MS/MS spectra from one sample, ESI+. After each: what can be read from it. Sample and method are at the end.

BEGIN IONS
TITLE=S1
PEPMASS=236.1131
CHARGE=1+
112.0848 1
114.0674 2
134.9011 1
159.0654 100 C7H11O4+ (C2H7NO2 lost)
173.0814 11 C8H13O4+ (CH5NO2 lost)
177.0547 2
END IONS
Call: [M+NH4]+ of C9H14O6; best candidate, uncertain: triacetin, CC(=O)OCC(COC(C)=O)OC(C)=O. It comes off at 3.4 min.
Structure candidates for C9H14O6 [M+NH4]+, most likely first: triacetin, CC(=O)OCC(COC(C)=O)OC(C)=O: 0.53 | something else: 0.47

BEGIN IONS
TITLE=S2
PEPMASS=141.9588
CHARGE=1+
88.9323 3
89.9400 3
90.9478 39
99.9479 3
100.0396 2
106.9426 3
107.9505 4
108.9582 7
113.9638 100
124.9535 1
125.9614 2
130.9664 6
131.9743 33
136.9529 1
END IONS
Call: Likely inorganic or metal-containing ion. It comes off at 3.4 min.

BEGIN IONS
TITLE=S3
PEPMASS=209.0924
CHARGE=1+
84.0446 38 C4H6NO+
84.9600 9
123.0917 4 C7H11N2+ (C3H2O3 lost)
135.1006 2
163.0950 10
181.0974 100 C9H13N2O2+ (CO lost)
191.0831 3
209.0923 70 precursor
END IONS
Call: [M+H-H2O]+ of C10H14N2O4; a weak lead is Cyclo(Pro-Glu), O=C(O)CCC1NC(=O)C2CCCN2C1=O or something close to it. Class: Carboxylic acids and derivatives. It comes off at 3.4 min.
Structure candidates, most likely first: Cyclo(Pro-Glu), O=C(O)CCC1NC(=O)C2CCCN2C1=O as [M+H-H2O]+: 0.51 | 1,7-diazatricyclo[7.3.0.03,7]dodecane-2,6,8-trione, O=C1C2CCC(=O)N2C(=O)C2CCCN12 as [M+H]+: 0.05 | something else: 0.44

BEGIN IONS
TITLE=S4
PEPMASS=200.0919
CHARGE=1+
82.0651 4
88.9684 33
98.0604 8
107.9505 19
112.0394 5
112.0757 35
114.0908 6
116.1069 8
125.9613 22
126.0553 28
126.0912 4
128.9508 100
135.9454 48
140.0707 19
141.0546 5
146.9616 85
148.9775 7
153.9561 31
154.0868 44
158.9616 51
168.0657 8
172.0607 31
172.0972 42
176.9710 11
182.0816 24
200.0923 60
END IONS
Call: Ion formula probably C9H14NO4+. Some main peaks are unassigned, so the spectrum may be mixed. It comes off at 3.4 min.

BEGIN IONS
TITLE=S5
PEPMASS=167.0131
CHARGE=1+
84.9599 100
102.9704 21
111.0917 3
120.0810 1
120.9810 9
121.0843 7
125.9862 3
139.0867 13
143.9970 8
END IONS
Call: Likely inorganic or metal-containing ion. It comes off at 3.5 min.

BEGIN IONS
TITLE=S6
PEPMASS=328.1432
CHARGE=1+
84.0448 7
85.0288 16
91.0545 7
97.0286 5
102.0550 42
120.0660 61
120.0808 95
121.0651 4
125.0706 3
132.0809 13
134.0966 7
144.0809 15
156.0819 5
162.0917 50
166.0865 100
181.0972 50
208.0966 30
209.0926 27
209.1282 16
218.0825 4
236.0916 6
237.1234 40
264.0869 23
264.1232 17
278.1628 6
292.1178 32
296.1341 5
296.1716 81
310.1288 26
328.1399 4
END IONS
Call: Small ions: 156.0819 C11H10N+, 144.0809 C10H10N+, 134.0966 C9H12N+, 132.0809 C9H10N+, 120.0808 C8H10N+, 120.0660 C4H10NO3+, 102.0550 C4H8NO2+, 91.0545 C7H7+, 85.0288 C4H5O2+, 84.0448 C4H6NO+. Commonly read as 120.0808 (phenylalanine immonium), though other structures fit. It comes off at 3.5 min.

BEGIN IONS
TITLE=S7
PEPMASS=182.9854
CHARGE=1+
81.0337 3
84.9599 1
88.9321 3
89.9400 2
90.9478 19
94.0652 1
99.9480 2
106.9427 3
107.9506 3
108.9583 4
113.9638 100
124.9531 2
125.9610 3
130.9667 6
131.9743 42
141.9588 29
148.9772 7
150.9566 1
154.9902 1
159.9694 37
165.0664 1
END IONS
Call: Likely inorganic or metal-containing ion. It comes off at 3.6 min.

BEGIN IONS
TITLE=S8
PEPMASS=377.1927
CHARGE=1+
81.0834 2
84.0809 3
103.1409 2
116.0704 24 C5H10NO2+
150.0914 23 C9H12NO+
154.0862 2
180.1026 7 C10H14NO2+
184.0981 2
194.0815 2
198.1131 10 C10H16NO3+
199.1207 6
215.1392 21 C10H19N2O3+
216.1235 67 C10H18NO4+
231.0838 13 C5H15N2O8+
242.1019 6 C11H16NO5+
293.1495 100 C15H21N2O4+ (CH8O4 lost)
323.1612 9 C16H23N2O5+ (3 H2O lost)
341.1711 97 C16H25N2O6+ (2 H2O lost)
359.1819 33 C16H27N2O7+ (H2O lost)
377.1924 9 precursor
END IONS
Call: C16H29N2O8+; most likely C16H28N2O8 as [M+H]+. No structure assigned. Class: Carboxylic acids and derivatives. It comes off at 3.6 min.
Structure candidates for C16H28N2O8 [M+H]+, most likely first: CC(C)C(NCC(=O)C(O)C(O)C(O)CO)C(=O)N1CCCC1C(=O)O (in silico): 0.09 | CC(C)C(NCC1(O)OC(CO)C(O)C1O)C(=O)N1CCCC1C(=O)O (in silico): 0.05 | something else: 0.86

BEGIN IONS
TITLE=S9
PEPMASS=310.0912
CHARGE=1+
78.0796 4
107.0495 5 C7H7O+
121.0650 45 C8H9O+
148.0762 26 C9H10NO+
172.0760 7 C11H10NO+
176.0709 32 C10H10NO2+
190.0869 25 C11H12NO2+
200.0703 7 C12H10NO2+
208.0968 6 C11H14NO3+
210.1143 4
218.0816 46 C12H12NO3+ (C2H4O4 lost)
219.8646 3
228.1230 23
236.0921 81 C12H14NO4+ (C2H2O3 lost)
246.0762 22 C13H12NO4+ (CH2O2 + H2O lost)
264.0870 100 C13H14NO5+ (CH2O2 lost)
274.1291 15
278.0629 7
288.6976 3
310.0900 34 precursor
END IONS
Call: Ion formula probably C14H16NO7+. It comes off at 3.6 min.

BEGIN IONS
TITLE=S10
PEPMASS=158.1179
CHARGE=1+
81.0702 2
86.0602 42 C4H8NO+ (C4H8O lost)
87.0680 34
88.0758 10 C4H10NO+ (C4H6O lost)
95.0858 2
96.0807 6 C6H10N+ (C2H6O2 lost)
97.0077 5
97.0646 3
98.0602 3 C5H8NO+ (C3H8O lost)
98.0965 83 C6H12N+ (C2H4O2 lost)
99.0806 3
106.9921 6
111.9685 5
112.0758 8 C6H10NO+ (C2H6O lost)
112.1122 2
122.0965 6 C8H12N+ (2 H2O lost)
123.0806 1
125.0026 11
129.9790 2
140.1071 36 C8H14NO+ (H2O lost)
158.1177 100 precursor
END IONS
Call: C8H16NO2+; most likely C8H15NO2 as [M+H]+. No structure assigned. It comes off at 3.6 min.

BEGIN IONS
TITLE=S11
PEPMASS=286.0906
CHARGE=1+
84.0447 7 C4H6NO+
124.0753 5 C7H10NO+
142.0505 6 C6H8NO3+
152.0704 8 C8H10NO2+
173.9818 4
180.0657 32 C9H10NO3+
183.1130 55
184.0968 18 C9H14NO3+
194.0449 8 C9H8NO4+ (CH9NaO3 lost)
208.0615 6 C10H10NO4+ (H7NaO3 lost)
212.0921 31 C10H14NO4+ (H3NaO3 lost)
240.0861 7
254.0640 26 C9H13NNaO6+ (CH4O lost)
268.0797 8 C10H15NNaO6+ (H2O lost)
286.0898 100 precursor
END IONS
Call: Ion formula probably C10H17NNaO7+. It comes off at 3.6 min.

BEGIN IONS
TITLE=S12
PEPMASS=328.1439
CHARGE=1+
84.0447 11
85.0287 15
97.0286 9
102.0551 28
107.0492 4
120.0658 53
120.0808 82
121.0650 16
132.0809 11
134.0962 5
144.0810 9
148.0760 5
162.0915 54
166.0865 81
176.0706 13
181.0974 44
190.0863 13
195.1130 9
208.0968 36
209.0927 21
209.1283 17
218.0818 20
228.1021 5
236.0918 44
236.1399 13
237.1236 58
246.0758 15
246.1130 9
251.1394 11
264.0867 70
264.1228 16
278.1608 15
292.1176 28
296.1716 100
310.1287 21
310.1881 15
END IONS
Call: Small ions: 144.0810 C10H10N+, 132.0809 C9H10N+, 120.0808 C8H10N+, 120.0658 C4H10NO3+, 102.0551 C4H8NO2+, 85.0287 C4H5O2+, 84.0447 C4H6NO+. Commonly read as 120.0808 (phenylalanine immonium), though other structures fit. It comes off at 3.6 min.

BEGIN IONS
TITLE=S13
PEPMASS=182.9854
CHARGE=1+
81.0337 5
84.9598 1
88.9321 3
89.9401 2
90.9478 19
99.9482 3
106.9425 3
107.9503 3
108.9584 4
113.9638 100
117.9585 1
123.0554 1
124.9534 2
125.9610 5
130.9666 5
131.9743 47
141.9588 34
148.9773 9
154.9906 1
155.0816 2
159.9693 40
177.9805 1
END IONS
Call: Likely inorganic or metal-containing ion. It comes off at 3.6 min.

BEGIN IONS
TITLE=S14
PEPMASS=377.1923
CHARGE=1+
114.0555 3
116.0708 21 C5H10NO2+
136.0619 4
150.0915 22 C9H12NO+
180.1021 6 C10H14NO2+
184.0967 3
196.0971 3
198.1127 11 C10H16NO3+
199.1208 4
215.1405 19 C10H19N2O3+
216.1234 69 C10H18NO4+
231.0851 3
234.1333 3
242.1028 9 C11H16NO5+
293.1493 100 C15H21N2O4+ (CH8O4 lost)
323.1605 9 C16H23N2O5+ (3 H2O lost)
341.1712 95 C16H25N2O6+ (2 H2O lost)
359.1826 30 C16H27N2O7+ (H2O lost)
377.1924 11 precursor
END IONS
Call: C16H29N2O8+; most likely C16H28N2O8 as [M+H]+. No structure assigned. It comes off at 3.6 min.
Structure candidates for C16H28N2O8 [M+H]+, most likely first: CC(C)C(NCC(=O)C(O)C(O)C(O)CO)C(=O)N1CCCC1C(=O)O (in silico): 0.09 | CC(C)C(NCC1(O)OC(CO)C(O)C1O)C(=O)N1CCCC1C(=O)O (in silico): 0.05 | something else: 0.86

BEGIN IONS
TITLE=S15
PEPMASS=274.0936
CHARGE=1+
84.0446 10 C4H6NO+
84.9600 11
85.0285 3 C4H5O2+
102.0550 4 C4H8NO2+
112.0396 5 C5H6NO2+
114.0915 22 C6H12NO+
126.0552 3 C6H8NO2+
127.0393 2 C6H7O3+
139.0506 3
142.0862 3 C7H12NO2+
144.0661 3 C6H10NO3+
164.1068 3
168.0657 6 C8H10NO3+
172.0969 4 C8H14NO3+
176.9390 4
178.0491 3 C9H8NO3+ (C2H8O4 lost)
182.0818 6 C9H12NO3+ (C2H4O4 lost)
186.9229 4
196.0612 27 C9H10NO4+ (C2H6O3 lost)
200.0921 13 C9H14NO4+ (C2H2O3 lost)
204.9333 10
210.0763 4 C10H12NO4+ (CH2O2 + H2O lost)
214.0714 3 C9H12NO5+ (C2H4O2 lost)
214.9172 5
218.1019 3 C9H16NO5+ (C2O2 lost)
224.0555 4 C10H10NO5+ (CH6O2 lost)
228.0677 4
228.0881 22 C10H14NO5+ (CH2O2 lost)
228.1224 4
232.9283 40
242.0667 4 C10H12NO6+ (CH4O lost)
246.0982 35 C10H16NO6+ (CO lost)
250.9385 30
274.0929 100 precursor
END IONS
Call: Ion formula probably C11H16NO7+. It comes off at 3.7 min.

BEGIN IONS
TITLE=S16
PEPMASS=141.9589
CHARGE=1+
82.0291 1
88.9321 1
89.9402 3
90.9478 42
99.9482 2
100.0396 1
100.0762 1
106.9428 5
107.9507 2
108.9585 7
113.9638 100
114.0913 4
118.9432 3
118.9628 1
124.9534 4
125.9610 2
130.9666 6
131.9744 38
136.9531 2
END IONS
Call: Likely inorganic or metal-containing ion. It comes off at 3.7 min.

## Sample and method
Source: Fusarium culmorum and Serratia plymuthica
Instrument: Q-Exactive
Study design: Interaction between the fungus Fusarium culmorum and the bacterium Serratia plymuthica grown on PDA agar plates. Extracts from the interaction zone are compared with the monocultures and the medium alone using untargeted metabolomics.
Preparation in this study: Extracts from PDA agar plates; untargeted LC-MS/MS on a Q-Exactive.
Treatment: co-culture interaction zone
Medium: PDA agar
Title: Fusarium - Serratia Interaction
